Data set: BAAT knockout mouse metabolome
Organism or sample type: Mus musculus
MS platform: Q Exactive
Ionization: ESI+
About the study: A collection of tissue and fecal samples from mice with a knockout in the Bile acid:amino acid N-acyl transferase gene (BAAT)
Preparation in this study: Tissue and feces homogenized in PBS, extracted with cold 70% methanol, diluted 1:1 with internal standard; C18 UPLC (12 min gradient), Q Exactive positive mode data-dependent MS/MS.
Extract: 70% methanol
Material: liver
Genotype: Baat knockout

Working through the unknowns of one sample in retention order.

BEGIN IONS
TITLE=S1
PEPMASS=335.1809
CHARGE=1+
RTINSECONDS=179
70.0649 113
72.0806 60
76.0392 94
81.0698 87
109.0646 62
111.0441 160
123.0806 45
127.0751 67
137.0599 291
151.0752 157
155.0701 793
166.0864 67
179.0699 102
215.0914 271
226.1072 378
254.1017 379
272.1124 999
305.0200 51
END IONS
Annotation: Tentative formulas, best first: C14H27N2O7+ (score 0.83, explains 94%). Assuming C14H27N2O7+: fragments: 272.1124 C12H18NO6+, 254.1017 C12H16NO5+, 226.1072 C11H16NO4+, 215.0914 C10H15O5+, 179.0699 C10H11O3+, 166.0864 C9H12NO2+, 155.0701 C8H11O3+, 151.0752 C9H11O2+, 137.0599 C8H9O2+, 127.0751 C7H11O2+, 123.0806 C8H11O+, 111.0441 C6H7O2+, 109.0646 C7H9O+, 81.0698 C6H9+, 76.0392 C2H6NO2+, 72.0806 C4H10N+, 70.0649 C4H8N+. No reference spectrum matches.

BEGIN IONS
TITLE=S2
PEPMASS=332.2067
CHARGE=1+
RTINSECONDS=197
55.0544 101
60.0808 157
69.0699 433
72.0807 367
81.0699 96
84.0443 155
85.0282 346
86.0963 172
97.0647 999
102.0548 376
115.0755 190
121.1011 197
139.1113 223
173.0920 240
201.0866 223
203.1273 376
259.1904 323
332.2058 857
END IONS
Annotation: Tentative formulas, best first: C16H30NO6+ (score 0.74, explains 90%). Assuming C16H30NO6+: fragments: 259.1904 C14H27O4+, 203.1273 C10H19O4+, 139.1113 C9H15O+, 121.1011 C9H13+, 115.0755 C6H11O2+, 102.0548 C4H8NO2+, 97.0647 C6H9O+, 86.0963 C5H12N+, 85.0282 C4H5O2+, 84.0443 C4H6NO+, 81.0699 C6H9+, 72.0807 C4H10N+, 69.0699 C5H9+, 60.0808 C3H10N+, 55.0544 C4H7+. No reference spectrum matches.

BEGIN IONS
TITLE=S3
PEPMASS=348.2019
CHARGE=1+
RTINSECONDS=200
60.0809 123 C3H10N+
70.0651 136 C4H8N+
72.0810 55 C4H10N+
81.0698 209 C6H9+
85.0283 999 C4H5O2+
86.0963 123 C5H12N+
91.0686 58
95.0855 75 C7H11+
123.0804 174 C8H11O+
136.0617 140
144.1017 49 C7H14NO2+
151.0751 138 C9H11O2+ (C7H19NO5 lost)
348.2009 859 C16H30NO7+ (precursor)
END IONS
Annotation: A weak lead: CAR 9:1;O3, C16H29NO7, [M+H]+.

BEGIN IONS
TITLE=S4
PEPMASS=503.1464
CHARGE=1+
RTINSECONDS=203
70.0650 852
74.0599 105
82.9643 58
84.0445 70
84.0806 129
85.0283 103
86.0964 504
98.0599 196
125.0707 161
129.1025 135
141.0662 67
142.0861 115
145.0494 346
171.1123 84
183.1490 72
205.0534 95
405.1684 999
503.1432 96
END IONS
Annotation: Neutral losses: H3PO4 to 405.1684. Fragments with one fitting formula: 145.0494 C6H9O4+, 142.0861 C7H12NO2+, 141.0662 C6H9N2O2+, 129.1025 C6H13N2O+, 125.0707 C6H9N2O+, 98.0599 C5H8NO+, 86.0964 C5H12N+, 85.0283 C4H5O2+, 84.0806 C5H10N+, 84.0445 C4H6NO+, 74.0599 C3H8NO+, 70.0650 C4H8N+. Formula: undetermined. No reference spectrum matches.

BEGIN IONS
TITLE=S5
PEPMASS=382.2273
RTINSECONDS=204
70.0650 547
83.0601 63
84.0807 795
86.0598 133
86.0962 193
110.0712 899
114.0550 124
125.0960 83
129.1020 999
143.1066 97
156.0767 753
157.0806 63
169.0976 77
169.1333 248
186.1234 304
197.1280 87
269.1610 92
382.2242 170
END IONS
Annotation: Fragments with one fitting formula: 169.1333 C9H17N2O+, 156.0767 C6H10N3O2+, 143.1066 C8H15O2+, 129.1020 C6H13N2O+, 125.0960 C8H13O+, 114.0550 C5H8NO2+, 110.0712 C5H8N3+, 86.0962 C5H12N+, 86.0598 C4H8NO+, 84.0807 C5H10N+, 83.0601 C4H7N2+, 70.0650 C4H8N+. Tentative formulas, best first: C18H32N5O2S+ (score 0.10, explains 91%). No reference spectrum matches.

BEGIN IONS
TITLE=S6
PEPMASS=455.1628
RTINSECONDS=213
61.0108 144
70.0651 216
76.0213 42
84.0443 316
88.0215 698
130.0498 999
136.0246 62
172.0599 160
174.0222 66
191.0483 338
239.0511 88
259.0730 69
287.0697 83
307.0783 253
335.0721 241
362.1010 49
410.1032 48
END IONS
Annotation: Fragments with one fitting formula: 130.0498 C5H8NO3+, 84.0443 C4H6NO+, 70.0651 C4H8N+. Formula: undetermined. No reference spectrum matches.

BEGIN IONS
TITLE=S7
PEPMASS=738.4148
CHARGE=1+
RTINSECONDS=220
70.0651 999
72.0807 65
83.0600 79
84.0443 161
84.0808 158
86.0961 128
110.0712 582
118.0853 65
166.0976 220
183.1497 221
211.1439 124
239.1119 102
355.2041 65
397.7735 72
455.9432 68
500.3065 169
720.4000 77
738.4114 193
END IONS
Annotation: Fragments with one fitting formula: 110.0712 C5H8N3+, 86.0961 C5H12N+, 84.0808 C5H10N+, 84.0443 C4H6NO+, 83.0600 C4H7N2+, 72.0807 C4H10N+, 70.0651 C4H8N+. Formula: undetermined. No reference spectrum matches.

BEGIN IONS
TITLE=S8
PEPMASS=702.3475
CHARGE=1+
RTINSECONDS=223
56.0497 80 C3H6N+
70.0651 999 C4H8N+
72.0807 137 C4H10N+
84.0445 62 C4H6NO+
84.0807 627 C5H10N+
86.0962 113 C5H12N+
104.0524 48 C4H10NS+
110.0710 48 C5H8N3+
115.0865 43 C5H11N2O+
120.0804 98 C8H10N+
129.1020 557 C6H13N2O+
141.1021 130 C7H13N2O+
169.0970 146 C8H13N2O2+
226.1536 43
401.2003 55
644.3496 91
644.8536 51
702.3547 97 C30H52N7O10S+ (precursor)
END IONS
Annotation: Ion C30H52N7O10S+, likely [M+H]+ of C30H51N7O10S; structure open.

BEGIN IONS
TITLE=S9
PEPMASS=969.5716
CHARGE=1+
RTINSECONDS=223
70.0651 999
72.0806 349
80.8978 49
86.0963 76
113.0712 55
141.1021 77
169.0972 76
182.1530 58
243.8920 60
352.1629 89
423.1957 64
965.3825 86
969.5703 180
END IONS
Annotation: Fragments with one fitting formula: 169.0972 C8H13N2O2+, 141.1021 C7H13N2O+, 113.0712 C5H9N2O+, 86.0963 C5H12N+, 72.0806 C4H10N+, 70.0651 C4H8N+. Formula: undetermined. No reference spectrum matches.

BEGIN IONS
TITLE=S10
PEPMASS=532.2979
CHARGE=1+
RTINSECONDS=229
70.0651 108 C4H8N+
86.0963 999 C5H12N+
131.0813 88 C5H11N2O2+
159.0762 56 C6H11N2O3+
261.1440 172 C11H21N2O5+
272.1597 171 C12H22N3O4+
385.2433 44
END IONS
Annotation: Ion C23H42N5O9+, likely [M+H]+ of C23H41N5O9; structure open.

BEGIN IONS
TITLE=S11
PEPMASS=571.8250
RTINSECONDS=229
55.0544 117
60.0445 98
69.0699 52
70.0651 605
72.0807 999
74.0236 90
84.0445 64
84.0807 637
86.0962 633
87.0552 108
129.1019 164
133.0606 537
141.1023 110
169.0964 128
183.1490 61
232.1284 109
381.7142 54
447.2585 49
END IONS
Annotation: Fragments with one fitting formula: 141.1023 C7H13N2O+, 129.1019 C6H13N2O+, 87.0552 C3H7N2O+, 86.0962 C5H12N+, 84.0807 C5H10N+, 84.0445 C4H6NO+, 74.0236 C2H4NO2+, 72.0807 C4H10N+, 70.0651 C4H8N+, 69.0699 C5H9+, 60.0445 C2H6NO+, 55.0544 C4H7+. Formula: undetermined. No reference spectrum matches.

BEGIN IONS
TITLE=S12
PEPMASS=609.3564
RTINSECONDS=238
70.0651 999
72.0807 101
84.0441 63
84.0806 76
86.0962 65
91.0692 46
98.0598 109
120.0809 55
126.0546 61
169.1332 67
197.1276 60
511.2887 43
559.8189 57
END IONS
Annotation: Fragments with one fitting formula: 169.1332 C9H17N2O+, 126.0546 C6H8NO2+, 120.0809 C8H10N+, 98.0598 C5H8NO+, 86.0962 C5H12N+, 84.0806 C5H10N+, 84.0441 C4H6NO+, 72.0807 C4H10N+, 70.0651 C4H8N+. Formula: undetermined. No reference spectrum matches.

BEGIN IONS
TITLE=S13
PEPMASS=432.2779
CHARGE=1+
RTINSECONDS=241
60.0810 245
70.0652 459
71.0493 116 C4H7O+
72.0806 138
85.0283 672 C4H5O2+
89.0596 999 C4H9O2+
95.0856 90 C7H11+
105.0698 104 C8H9+
107.0854 258 C8H11+
121.1012 210 C9H13+
133.0859 505 C6H13O3+
144.1024 104
153.1020 135
175.1486 84 C13H19+
177.1119 193 C8H17O4+
229.1009 125
404.3933 82
415.2522 339 C18H39O10+ (NH3 lost)
END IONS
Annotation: Best ion formula, uncertain: C18H42NO10+. This scan alone may not settle the call.

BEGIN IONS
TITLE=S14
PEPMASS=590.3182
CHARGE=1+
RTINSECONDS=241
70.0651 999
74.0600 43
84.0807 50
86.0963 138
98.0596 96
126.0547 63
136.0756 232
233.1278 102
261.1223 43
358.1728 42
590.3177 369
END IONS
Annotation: Fragments with one fitting formula: 136.0756 C8H10NO+, 126.0547 C6H8NO2+, 86.0963 C5H12N+, 84.0807 C5H10N+, 70.0651 C4H8N+. Formula: undetermined. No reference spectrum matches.

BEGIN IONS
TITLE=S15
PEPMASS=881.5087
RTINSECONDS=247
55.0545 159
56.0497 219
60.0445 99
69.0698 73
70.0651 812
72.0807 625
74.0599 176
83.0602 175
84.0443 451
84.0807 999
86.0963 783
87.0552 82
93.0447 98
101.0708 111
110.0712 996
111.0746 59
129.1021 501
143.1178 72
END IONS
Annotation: Fragments with one fitting formula: 143.1178 C7H15N2O+, 129.1021 C6H13N2O+, 110.0712 C5H8N3+, 101.0708 C4H9N2O+, 93.0447 C5H5N2+, 87.0552 C3H7N2O+, 86.0963 C5H12N+, 84.0807 C5H10N+, 84.0443 C4H6NO+, 83.0602 C4H7N2+, 74.0599 C3H8NO+, 72.0807 C4H10N+, 70.0651 C4H8N+, 69.0698 C5H9+, 60.0445 C2H6NO+, 56.0497 C3H6N+, 55.0545 C4H7+. Formula: undetermined. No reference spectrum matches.

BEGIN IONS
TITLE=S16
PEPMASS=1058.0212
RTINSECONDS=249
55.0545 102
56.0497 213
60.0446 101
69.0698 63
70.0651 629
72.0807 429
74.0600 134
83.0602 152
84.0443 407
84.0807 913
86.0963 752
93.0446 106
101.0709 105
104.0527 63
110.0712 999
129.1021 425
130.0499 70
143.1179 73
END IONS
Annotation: Fragments with one fitting formula: 143.1179 C7H15N2O+, 130.0499 C5H8NO3+, 129.1021 C6H13N2O+, 110.0712 C5H8N3+, 101.0709 C4H9N2O+, 93.0446 C5H5N2+, 86.0963 C5H12N+, 84.0807 C5H10N+, 84.0443 C4H6NO+, 83.0602 C4H7N2+, 74.0600 C3H8NO+, 72.0807 C4H10N+, 70.0651 C4H8N+, 69.0698 C5H9+, 60.0446 C2H6NO+, 56.0497 C3H6N+, 55.0545 C4H7+. Formula: undetermined. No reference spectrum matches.

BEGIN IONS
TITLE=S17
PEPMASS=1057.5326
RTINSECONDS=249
55.0545 107 C4H7+
56.0496 206 C3H6N+
60.0445 102 C2H6NO+
69.0699 81 C5H9+
70.0651 714 C4H8N+
72.0807 469 C4H10N+
74.0600 159 C3H8NO+
83.0602 161 C4H7N2+
84.0443 454 C4H6NO+
84.0807 855 C5H10N+
86.0963 826 C5H12N+
93.0446 85 C5H5N2+
101.0709 112 C4H9N2O+
104.0528 85
110.0712 999 C5H8N3+
129.1021 495 C6H13N2O+
143.1178 71 C7H15N2O+
186.0866 77 C7H12N3O3+
END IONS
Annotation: Best ion formula, uncertain: C44H78N10NaO18+. Another ion of the same compound would help confirm this.

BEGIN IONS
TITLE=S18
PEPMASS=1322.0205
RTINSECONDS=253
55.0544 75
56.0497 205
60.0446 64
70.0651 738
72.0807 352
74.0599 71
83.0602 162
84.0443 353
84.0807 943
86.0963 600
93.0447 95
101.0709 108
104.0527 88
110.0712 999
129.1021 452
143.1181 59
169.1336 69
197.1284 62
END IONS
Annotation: Fragments with one fitting formula: 169.1336 C9H17N2O+, 143.1181 C7H15N2O+, 129.1021 C6H13N2O+, 110.0712 C5H8N3+, 101.0709 C4H9N2O+, 93.0447 C5H5N2+, 86.0963 C5H12N+, 84.0807 C5H10N+, 84.0443 C4H6NO+, 83.0602 C4H7N2+, 74.0599 C3H8NO+, 72.0807 C4H10N+, 70.0651 C4H8N+, 60.0446 C2H6NO+, 56.0497 C3H6N+, 55.0544 C4H7+. Formula: undetermined. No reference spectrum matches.

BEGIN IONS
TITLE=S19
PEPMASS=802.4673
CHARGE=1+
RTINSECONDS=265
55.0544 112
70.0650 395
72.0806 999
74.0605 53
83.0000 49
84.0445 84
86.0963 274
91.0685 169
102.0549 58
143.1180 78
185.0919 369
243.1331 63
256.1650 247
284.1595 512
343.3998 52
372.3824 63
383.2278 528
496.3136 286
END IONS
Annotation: Fragments with one fitting formula: 143.1180 C7H15N2O+, 102.0549 C4H8NO2+, 86.0963 C5H12N+, 84.0445 C4H6NO+, 74.0605 C3H8NO+, 72.0806 C4H10N+, 70.0650 C4H8N+, 55.0544 C4H7+. Formula: undetermined. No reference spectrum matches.

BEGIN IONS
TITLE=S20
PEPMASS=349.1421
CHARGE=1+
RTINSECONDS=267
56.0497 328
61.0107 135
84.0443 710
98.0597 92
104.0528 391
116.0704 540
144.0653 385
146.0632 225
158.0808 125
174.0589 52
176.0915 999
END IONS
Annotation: Neutral losses: C8H13NO5 to 146.0632. Tentative formulas, best first: C14H25N2O6S+ (score 0.66, explains 97%). The first would be C14H24N2O6S as [M+H]+. Assuming C14H25N2O6S+: assigned ions: 176.0915 C7H14NO4+, 174.0589 C7H12NO2S+, 158.0808 C7H12NO3+, 146.0632 C6H12NOS+, 144.0653 C6H10NO3+, 116.0704 C5H10NO2+, 104.0528 C4H10NS+, 98.0597 C5H8NO+, 84.0443 C4H6NO+, 61.0107 C2H5S+, 56.0497 C3H6N+. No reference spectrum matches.

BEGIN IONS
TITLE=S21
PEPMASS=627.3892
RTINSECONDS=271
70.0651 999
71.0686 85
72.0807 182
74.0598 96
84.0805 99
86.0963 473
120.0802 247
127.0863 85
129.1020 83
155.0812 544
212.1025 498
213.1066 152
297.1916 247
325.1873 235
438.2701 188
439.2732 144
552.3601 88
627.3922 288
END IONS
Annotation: Ion C29H52N7O8+, likely [M+H]+ of C29H51N7O8; structure open. Likely class: Polypeptides. What was isolated is the M+1 isotope of that ion.

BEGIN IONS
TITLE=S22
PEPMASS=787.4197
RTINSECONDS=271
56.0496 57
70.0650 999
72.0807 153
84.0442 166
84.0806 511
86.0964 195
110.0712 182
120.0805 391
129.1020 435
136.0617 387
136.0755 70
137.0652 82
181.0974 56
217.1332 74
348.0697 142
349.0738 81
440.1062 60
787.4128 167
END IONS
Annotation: Fragments with one fitting formula: 136.0755 C8H10NO+, 136.0617 C5H6N5+, 129.1020 C6H13N2O+, 120.0805 C8H10N+, 110.0712 C5H8N3+, 86.0964 C5H12N+, 84.0806 C5H10N+, 84.0442 C4H6NO+, 72.0807 C4H10N+, 70.0650 C4H8N+, 56.0496 C3H6N+. Formula: undetermined. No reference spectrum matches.

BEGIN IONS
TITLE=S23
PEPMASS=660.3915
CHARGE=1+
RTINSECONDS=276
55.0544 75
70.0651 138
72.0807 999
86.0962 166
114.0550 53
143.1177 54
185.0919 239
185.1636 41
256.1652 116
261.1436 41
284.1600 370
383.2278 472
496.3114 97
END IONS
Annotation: Fragments with one fitting formula: 143.1177 C7H15N2O+, 114.0550 C5H8NO2+, 86.0962 C5H12N+, 72.0807 C4H10N+, 70.0651 C4H8N+, 55.0544 C4H7+. Formula: undetermined. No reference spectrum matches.

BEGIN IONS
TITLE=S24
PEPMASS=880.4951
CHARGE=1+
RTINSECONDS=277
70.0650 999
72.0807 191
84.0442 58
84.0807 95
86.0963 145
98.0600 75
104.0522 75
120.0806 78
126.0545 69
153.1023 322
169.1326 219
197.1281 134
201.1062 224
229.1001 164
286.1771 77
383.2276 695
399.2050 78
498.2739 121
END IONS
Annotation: Fragments with one fitting formula: 153.1023 C8H13N2O+, 120.0806 C8H10N+, 98.0600 C5H8NO+, 86.0963 C5H12N+, 84.0807 C5H10N+, 84.0442 C4H6NO+, 72.0807 C4H10N+, 70.0650 C4H8N+. Formula: undetermined. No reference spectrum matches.

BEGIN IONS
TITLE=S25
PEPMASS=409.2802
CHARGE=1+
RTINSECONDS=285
86.0963 418 C5H12N+
120.0807 999 C8H10N+
146.1174 313 C7H16NO2+
191.1177 327 C11H15N2O+
219.1128 230 C12H15N2O2+ (C9H22N2O2 lost)
END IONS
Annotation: Best ion formula, uncertain: C21H37N4O4+. Another ion of the same compound would help confirm this.
